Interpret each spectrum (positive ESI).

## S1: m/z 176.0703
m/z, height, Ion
176.070, 999, C10H10NO2+ (precursor)
146.060, 355, C9H8NO+ loss of CH2O
81.034, 282, C5H5O+ loss of C5H5NO
134.058, 273, 
120.081, 264, C8H10N+ loss of C2O2
133.052, 200, C8H7NO+•
127.027, 159, 
109.052, 154, C6H7NO+•
103.054, 130, C8H7+ loss of C2H3NO2
148.075, 122, C9H10NO+ loss of CO
108.044, 83, C6H6NO+ loss of C4H4O
147.065, 72, 
132.081, 68, C9H10N+ loss of CO2
96.044, 62, C5H6NO+ loss of C5H4O
131.049, 42, C9H7O+ loss of CH3NO
107.074, 34, 
91.054, 31, C7H7+ loss of C3H3NO2
105.033, 31, C7H5O+ loss of C3H5NO
135.064, 27, 
104.049, 27, C7H6N+ loss of C3H4O2
95.039, 24, 
118.063, 22, 
Call: C10H10NO2+; most likely C10H9NO2 as [M+H]+. No structure assigned. RT 79 s.

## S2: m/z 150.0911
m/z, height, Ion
150.091, 999, C9H12NO+ (precursor)
108.044, 309, C6H6NO+ loss of C3H6
109.052, 244, C6H7NO+•
120.044, 163, C7H6NO+ loss of C2H6
126.055, 162, 
93.057, 94, C6H7N+•
122.059, 89, 
80.049, 62, C5H6N+ loss of C4H6O
107.060, 42, 
117.056, 31, 
135.066, 30, 
110.054, 30, 
133.052, 30, 
134.057, 29, 
104.051, 26, 
106.064, 24, 
148.077, 23, 
94.064, 23, 
131.062, 21, 
134.084, 16, 
132.044, 16, 
119.060, 14, 
92.050, 14, C6H6N+ loss of C3H6O
118.063, 14, 
105.054, 13, 
Call: Best ion formula, uncertain: C9H12NO+. The call may need more than this one scan. RT 26 s.

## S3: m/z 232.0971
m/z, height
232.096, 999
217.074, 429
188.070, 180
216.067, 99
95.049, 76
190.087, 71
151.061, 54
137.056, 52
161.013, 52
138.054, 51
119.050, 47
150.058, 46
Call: Ion formula C13H14NO3+; adduct and structure open. A better scan would help confirm this. RT 87 s.

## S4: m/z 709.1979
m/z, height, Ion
283.061, 999, C16H11O5+
343.081, 430, C18H15O7+
325.071, 263, C18H13O6+
163.039, 202, 
284.065, 164, 
517.133, 156, C25H25O12+
255.064, 131, C15H11O4+
344.081, 94, 
301.069, 85, C16H13O6+
326.075, 84, 
147.044, 79, C9H7O2+
518.135, 59, 
233.043, 50, C12H9O5+
297.077, 48, C17H13O5+
137.023, 46, C7H5O3+
217.069, 32, 
265.046, 32, 
215.036, 30, 
164.042, 29, 
475.123, 22, 
Call: C32H37O18+; most likely C32H36O18 as [M+H]+. No structure assigned. RT 161 s.

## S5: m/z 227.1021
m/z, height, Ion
181.096, 999, C9H13N2O2+ loss of CH2O2
116.071, 592, C5H10NO2+
84.045, 564, C4H6NO+
70.066, 332, C4H8N+
138.080, 314, 
151.086, 307, C8H11N2O+ loss of C2H4O3
125.073, 288, 
123.056, 200, C6H7N2O+
209.094, 187, 
164.070, 183, C9H10NO2+ loss of CH5NO2
153.101, 166, 
122.085, 157, 
180.098, 151, 
165.075, 132, 
139.085, 124, 
123.090, 106, 
152.068, 103, 
137.069, 102, 
166.088, 92, 
149.069, 89, 
225.124, 86, 
109.029, 83, C6H5O2+
94.065, 80, C6H8N+
135.092, 80, 
122.058, 73, 
96.047, 65, 
147.043, 62, C9H7O2+ loss of CH8N2O2
162.094, 62, 
Call: Best ion formula, uncertain: C10H15N2O4+. The call may need more than this one scan. RT 32 s.

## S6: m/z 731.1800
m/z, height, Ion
731.179, 999, 
713.168, 195, C32H34NaO17+ loss of H2O
685.174, 126, C31H34NaO16+ loss of CH2O2
195.088, 122, 
539.122, 111, 
557.123, 88, C25H26NaO13+
283.058, 86, C14H12NaO5+
714.171, 68, 
667.165, 68, C31H32NaO15+ loss of CH2O2 + H2O
163.039, 60, 
686.182, 51, C31H35NaO16+•
695.170, 46, 
301.070, 40, C16H13O6+
729.178, 37, 
715.177, 33, 
325.076, 31, C11H17O11+
540.110, 31, 
669.185, 29, 
558.127, 28, 
511.127, 26, 
Call: C32H36NaO18+; most likely C32H36O18 as [M+Na]+. No structure assigned. RT 169 s.
Ranked candidates for C32H36O18 [M+Na]+: O=C(OC1CC(O)(C(=O)O)CC(O)C1O)C1C(C(=O)OC2CC(O)(C(=O)O)CC(O)C2O)C(c2ccc(O)c(O)c2)C1c1ccc(O)c(O)c1 0.48; not listed 0.52

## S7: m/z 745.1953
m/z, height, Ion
391.100, 999, 
377.085, 430, 
392.104, 216, 
177.055, 206, C10H9O3+
163.040, 181, 
215.052, 123, C7H12NaO6+
199.036, 82, C10H8NaO3+
378.090, 77, 
429.072, 60, C10H21O18+
164.043, 58, 
197.042, 53, C7H10NaO5+
178.056, 46, 
145.030, 44, 
373.091, 37, 
573.093, 36, 
393.050, 31, 
359.078, 27, 
393.103, 26, 
Call: C33H38NaO18+; most likely C33H38O18 as [M+Na]+. No structure assigned. RT 138 s.

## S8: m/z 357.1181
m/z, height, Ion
123.044, 999, C7H7O2+
165.054, 868, C9H9O3+
163.039, 344, 
135.044, 94, C8H7O2+
166.059, 80, 
139.038, 75, 
111.045, 75, C6H7O2+
145.029, 66, C9H5O2+
124.047, 53, 
164.041, 52, 
137.060, 51, C8H9O2+
195.086, 45, C7H15O6+
117.033, 43, C8H5O+
147.045, 29, 
95.050, 27, 
129.056, 26, 
138.065, 21, 
Call: [M+H]+ of C16H20O9; a weak lead is O=C(CCc1ccc(O)c(O)c1)OC1CC(O)(C(=O)O)CC(O)C1O or something close to it. RT 112 s.
Ranked candidates for C16H20O9 [M+H]+: O=C(CCc1ccc(O)c(O)c1)OC1CC(O)(C(=O)O)CC(O)C1O 0.36; O=C(CCc1ccc(O)c(O)c1)OC1C(O)CC(O)(C(=O)O)CC1O (in silico) 0.03; not listed 0.61

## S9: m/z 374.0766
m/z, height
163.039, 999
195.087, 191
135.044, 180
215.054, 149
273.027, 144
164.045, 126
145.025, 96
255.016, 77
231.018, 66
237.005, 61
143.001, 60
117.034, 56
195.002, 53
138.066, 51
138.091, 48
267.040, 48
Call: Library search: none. Formula: undetermined. RT 128 s.

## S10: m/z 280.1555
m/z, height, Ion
221.080, 999, C12H13O4+ (piece *CCOC(=O)C=Cc1ccc(O)c(OC)c1)
145.028, 434, C9H5O2+
177.054, 389, C10H9O3+ feruloyl acylium
206.058, 100, C11H10O4+•
222.083, 93, 
117.034, 76, 
178.058, 61, 
189.077, 36, 
130.064, 35, 
146.032, 32, 
223.086, 32, 
174.094, 30, 
163.039, 29, 
134.045, 29, 
Call: [M]+ of C15H22NO4, probably Feruloylcholine, COc1cc(C=CC(=O)OCC[N+](C)(C)C)ccc1O. Class: Cinnamic acids and derivatives. RT 171 s.
Ranked candidates for C15H22NO4 [M]+: Feruloylcholine, COc1cc(C=CC(=O)OCC[N+](C)(C)C)ccc1O 0.77; COc1ccc(C=CC(=O)OCC[N+](C)(C)C)cc1O 0.05; not listed 0.18

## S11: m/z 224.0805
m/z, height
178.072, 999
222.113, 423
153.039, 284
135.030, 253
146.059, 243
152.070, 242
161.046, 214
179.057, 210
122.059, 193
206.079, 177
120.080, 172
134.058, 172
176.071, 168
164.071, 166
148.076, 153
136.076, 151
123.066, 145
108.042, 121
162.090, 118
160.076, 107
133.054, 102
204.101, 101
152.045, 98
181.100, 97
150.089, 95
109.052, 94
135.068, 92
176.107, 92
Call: C8H10N5O3+; most likely C8H9N5O3 as [M+H]+. No structure assigned. RT 27 s.

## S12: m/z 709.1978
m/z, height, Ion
283.060, 999, C16H11O5+
343.084, 513, 
163.038, 361, 
325.070, 333, C18H13O6+
284.064, 273, 
517.137, 253, C18H29O17+
255.063, 139, 
233.044, 137, C12H9O5+
344.084, 120, 
297.075, 106, C17H13O5+
326.076, 96, 
518.139, 77, 
499.125, 61, 
256.073, 59, 
299.057, 48, 
164.043, 43, 
161.060, 40, 
285.066, 39, 
361.085, 38, 
Call: C32H37O18+; most likely C32H36O18 as [M+H]+. No structure assigned. RT 141 s.

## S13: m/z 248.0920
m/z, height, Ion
190.086, 999, C11H12NO2+ loss of C2H2O2
172.076, 367, C11H10NO+ loss of C2H4O3
174.092, 145, C11H12NO+ loss of C2H2O3
191.088, 125, 
230.084, 113, 
122.061, 100, 
136.075, 97, C8H10NO+
146.062, 93, 
248.091, 92, C13H14NO4+ (precursor)
146.096, 91, C10H12N+
144.079, 90, 
155.033, 85, C7H7O4+ loss of C6H7N
160.075, 80, C10H10NO+ loss of C3H4O3
109.051, 76, 
202.085, 68, C12H12NO2+ loss of CH2O2
246.112, 67, 
175.088, 63, 
164.071, 61, C9H10NO2+ loss of C4H4O2
134.060, 58, C8H8NO+
120.081, 56, C8H10N+
151.064, 55, 
246.080, 53, 
137.071, 51, 
188.074, 50, 
125.071, 50, 
157.047, 50, 
186.089, 49, 
108.044, 47, C6H6NO+
Call: Best ion formula, uncertain: C13H14NO4+. RT 28 s.
Ranked candidates for C13H13NO4 [M+H]+: 2-(6-methoxy-4-methylquinolin-2-yl)oxyacetic acid, COc1ccc2nc(OCC(=O)O)cc(C)c2c1 0.12; COc1ccc2c(c1)c(=O)cc(C)n2CC(=O)O 0.05; not listed 0.83

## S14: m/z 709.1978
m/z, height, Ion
283.060, 999, C16H11O5+
325.070, 647, C18H13O6+
343.082, 319, C18H15O7+
163.039, 280, 
255.066, 227, C15H11O4+
301.070, 225, C16H13O6+
284.064, 224, 
326.073, 165, 
517.134, 127, C25H25O12+
297.076, 113, C17H13O5+
137.022, 92, 
233.044, 86, C12H9O5+
518.139, 65, 
344.081, 63, 
217.070, 48, C9H13O6+
215.033, 45, C12H7O4+
265.054, 37, 
298.078, 34, 
147.046, 33, 
256.069, 32, 
475.129, 31, 
157.046, 28, 
499.118, 28, 
257.078, 27, 
234.050, 26, 
111.044, 22, 
327.078, 22, 
302.078, 21, 
Call: C32H37O18+; most likely C32H36O18 as [M+H]+. No structure assigned. RT 163 s.

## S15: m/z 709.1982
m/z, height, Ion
283.062, 999, 
343.081, 548, C18H15O7+
325.070, 354, C18H13O6+
163.039, 325, 
284.067, 208, 
517.134, 205, C25H25O12+
255.064, 134, C15H11O4+
233.045, 124, C12H9O5+
518.139, 123, C25H26O12+•
344.089, 121, C18H16O7+•
326.074, 108, 
301.071, 99, C16H13O6+
195.088, 92, 
177.055, 77, C10H9O3+
297.080, 45, C10H17O10+
345.089, 44, 
145.028, 43, C9H5O2+
Call: C32H37O18+; most likely C32H36O18 as [M+H]+. No structure assigned. RT 140 s.

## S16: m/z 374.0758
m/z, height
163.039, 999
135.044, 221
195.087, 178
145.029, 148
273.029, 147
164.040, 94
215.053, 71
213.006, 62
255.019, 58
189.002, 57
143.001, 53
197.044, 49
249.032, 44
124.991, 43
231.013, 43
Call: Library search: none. Formula candidates: C15H15F3N3O3S+ 0.58. If right, neutral C15H14F3N3O3S, [M+H]+. If C15H15F3N3O3S+: assigned ions: 255.019 C11H6F3N2S+, 249.032 C11H9N2O3S+, 197.044 C7H11F2O2S+, 189.002 C7H6FO3S+. RT 130 s.

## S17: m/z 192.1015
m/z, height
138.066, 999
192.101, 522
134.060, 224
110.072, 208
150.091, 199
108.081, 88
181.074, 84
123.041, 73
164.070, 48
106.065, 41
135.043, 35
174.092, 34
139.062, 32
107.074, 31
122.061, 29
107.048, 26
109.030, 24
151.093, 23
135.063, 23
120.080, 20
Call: Ion formula C11H14NO2+; adduct and structure open. A better scan would help confirm this. RT 158 s.

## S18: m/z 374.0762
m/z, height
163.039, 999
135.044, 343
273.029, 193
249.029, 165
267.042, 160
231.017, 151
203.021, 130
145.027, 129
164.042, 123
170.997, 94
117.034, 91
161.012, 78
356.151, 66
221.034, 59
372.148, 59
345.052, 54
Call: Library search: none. Formula candidates: C20H12N3O5+ 0.36. RT 94 s.

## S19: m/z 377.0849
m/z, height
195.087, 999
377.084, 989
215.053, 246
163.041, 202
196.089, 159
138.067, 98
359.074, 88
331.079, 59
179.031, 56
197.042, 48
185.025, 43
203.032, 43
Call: Ion formula C16H18NaO9+; adduct and structure open. RT 122 s.

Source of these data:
Source given for the study: food metagenome
Acquired on: maXis
Material: coffee
Method: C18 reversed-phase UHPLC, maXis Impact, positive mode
Extract: ethanol
Data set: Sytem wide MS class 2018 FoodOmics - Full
